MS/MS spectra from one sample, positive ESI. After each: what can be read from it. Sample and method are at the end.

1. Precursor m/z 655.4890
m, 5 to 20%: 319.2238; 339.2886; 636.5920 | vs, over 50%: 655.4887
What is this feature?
Best ion formula, uncertain: C39H68NaO6+. Observed at 1219 s.
Peak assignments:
  319.2238 C18H32NaO3+
  655.4887 C39H68NaO6+ precursor

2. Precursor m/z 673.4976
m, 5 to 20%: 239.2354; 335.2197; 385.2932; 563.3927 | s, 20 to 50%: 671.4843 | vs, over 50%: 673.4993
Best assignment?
Tentative formulas, best first: C41H69O7+ (score 0.19, explains 100%). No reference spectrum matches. Observed at 1160 s.

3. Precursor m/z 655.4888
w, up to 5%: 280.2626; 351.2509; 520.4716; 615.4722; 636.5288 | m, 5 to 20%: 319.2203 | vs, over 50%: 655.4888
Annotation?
Best ion formula, uncertain: C39H68NaO6+. A better scan would help confirm this. Observed at 1221 s.

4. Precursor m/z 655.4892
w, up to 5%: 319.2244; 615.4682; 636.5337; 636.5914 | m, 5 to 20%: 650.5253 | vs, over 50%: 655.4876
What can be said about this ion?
Best ion formula, uncertain: C39H68NaO6+. A better scan would help confirm this. Observed at 1220 s.

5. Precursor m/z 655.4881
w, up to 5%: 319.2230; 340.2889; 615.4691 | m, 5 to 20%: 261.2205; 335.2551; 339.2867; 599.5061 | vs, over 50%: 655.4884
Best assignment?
Best ion formula, uncertain: C39H68NaO6+. Observed at 1214 s.
Peak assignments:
  319.2230 C18H32NaO3+
  335.2551 C19H36NaO3+
  655.4884 C39H68NaO6+ precursor

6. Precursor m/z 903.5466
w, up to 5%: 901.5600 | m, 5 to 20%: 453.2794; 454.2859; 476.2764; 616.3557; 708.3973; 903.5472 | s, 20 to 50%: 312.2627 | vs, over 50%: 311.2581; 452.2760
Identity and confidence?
Best ion formula, uncertain: C42H85N2O14P2+. (p = 0.82). Observed at 693 s.
Peak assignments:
  311.2581 C19H35O3+
  903.5472 C42H85N2O14P2+ precursor

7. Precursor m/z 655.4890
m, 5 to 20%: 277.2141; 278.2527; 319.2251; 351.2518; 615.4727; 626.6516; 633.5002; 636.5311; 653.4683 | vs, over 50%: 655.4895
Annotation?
Best ion formula, uncertain: C39H68NaO6+. A better scan would help confirm this. Observed at 1222 s.

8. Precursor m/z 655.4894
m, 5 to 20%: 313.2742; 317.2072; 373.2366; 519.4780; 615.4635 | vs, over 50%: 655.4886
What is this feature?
Best ion formula, uncertain: C39H68NaO6+. Observed at 1223 s.
Peak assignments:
  313.2742 C19H37O3+
  317.2072 C18H30NaO3+
  655.4886 C39H68NaO6+ precursor

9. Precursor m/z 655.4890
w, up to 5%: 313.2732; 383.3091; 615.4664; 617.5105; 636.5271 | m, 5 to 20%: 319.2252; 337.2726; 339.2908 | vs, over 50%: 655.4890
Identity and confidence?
Best ion formula, uncertain: C39H68NaO6+. Observed at 1215 s.
Peak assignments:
  313.2732 C19H37O3+
  339.2908 C21H39O3+
  655.4890 C39H68NaO6+ precursor

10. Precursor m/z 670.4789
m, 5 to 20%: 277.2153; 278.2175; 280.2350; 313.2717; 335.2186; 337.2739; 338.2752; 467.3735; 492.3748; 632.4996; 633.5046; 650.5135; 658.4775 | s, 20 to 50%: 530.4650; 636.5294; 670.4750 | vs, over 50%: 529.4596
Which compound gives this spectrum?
Tentatively the lipid LPE 32:4 (C37H68NO7P, [M+H]+). (p = 0.59). Observed at 1137 s.
Peak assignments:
  277.2153 C18H29O2+
  313.2717 C19H37O3+
  337.2739 C21H37O3+
  492.3748 C30H53O3P+•
  529.4596 C35H61O3+
  670.4750 C37H69NO7P+ precursor

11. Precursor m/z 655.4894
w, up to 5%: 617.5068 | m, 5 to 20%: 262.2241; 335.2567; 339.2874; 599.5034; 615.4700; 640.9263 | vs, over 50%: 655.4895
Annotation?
Best ion formula, uncertain: C39H68NaO6+. (p = 0.65). Observed at 1209 s.

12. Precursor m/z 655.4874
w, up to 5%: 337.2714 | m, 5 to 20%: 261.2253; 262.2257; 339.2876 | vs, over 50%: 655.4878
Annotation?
Best ion formula, uncertain: C39H68NaO6+. A better scan would help confirm this. (p = 0.80). Observed at 1210 s.

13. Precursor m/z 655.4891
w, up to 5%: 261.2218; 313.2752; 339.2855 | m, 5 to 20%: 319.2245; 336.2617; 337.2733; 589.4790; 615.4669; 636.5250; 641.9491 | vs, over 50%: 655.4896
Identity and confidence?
Best ion formula, uncertain: C39H68NaO6+. Observed at 1217 s.
Peak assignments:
  261.2218 C18H29O+
  313.2752 C19H37O3+
  339.2855 C19H40NaO3+
  655.4896 C39H68NaO6+ precursor

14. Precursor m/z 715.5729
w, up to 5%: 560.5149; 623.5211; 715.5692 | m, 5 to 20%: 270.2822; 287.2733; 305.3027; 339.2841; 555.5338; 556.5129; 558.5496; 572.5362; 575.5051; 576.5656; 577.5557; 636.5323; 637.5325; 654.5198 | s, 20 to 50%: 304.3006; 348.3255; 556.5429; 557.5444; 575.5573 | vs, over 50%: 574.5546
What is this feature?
Tentatively the lipid PE-Cer 38:2;O2 (C40H79N2O6P, [M+H]+). (p = 0.51). Observed at 1132 s.
Peak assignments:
  287.2733 C21H35+
  304.3006 C21H38N+
  348.3255 C23H42NO+
  556.5429 C38H70NO+
  560.5149 C33H71NO3P+
  574.5546 C38H72NO2+
  636.5323 C35H75NO6P+
  654.5198 C38H73NO5P+
  715.5692 C40H80N2O6P+ precursor

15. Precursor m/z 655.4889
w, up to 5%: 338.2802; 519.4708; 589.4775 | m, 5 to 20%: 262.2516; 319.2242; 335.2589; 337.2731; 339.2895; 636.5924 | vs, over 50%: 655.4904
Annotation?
Best ion formula, uncertain: C39H68NaO6+. Observed at 1218 s.
Peak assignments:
  335.2589 C21H35O3+
  339.2895 C21H39O3+
  519.4708 C32H64NaO3+
  589.4775 C35H66NaO5+
  655.4904 C39H68NaO6+ precursor

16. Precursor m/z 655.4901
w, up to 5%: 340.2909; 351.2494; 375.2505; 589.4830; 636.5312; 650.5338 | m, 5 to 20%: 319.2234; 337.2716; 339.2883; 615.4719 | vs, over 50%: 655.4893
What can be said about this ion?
Best ion formula, uncertain: C39H68NaO6+. Observed at 1216 s.
Peak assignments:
  319.2234 C18H32NaO3+
  351.2494 C19H36NaO4+
  655.4893 C39H68NaO6+ precursor

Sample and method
Source: Sorangium cellulosum
Instrument: maXis 4G
Method: SPL-MS2
Medium: A medium
Extract: culture extract
Strain: So ceGT47
Study: Sorangium cellulosum So ce38 and So ceGT47, various media, auto-MS2 and SPL-MS2
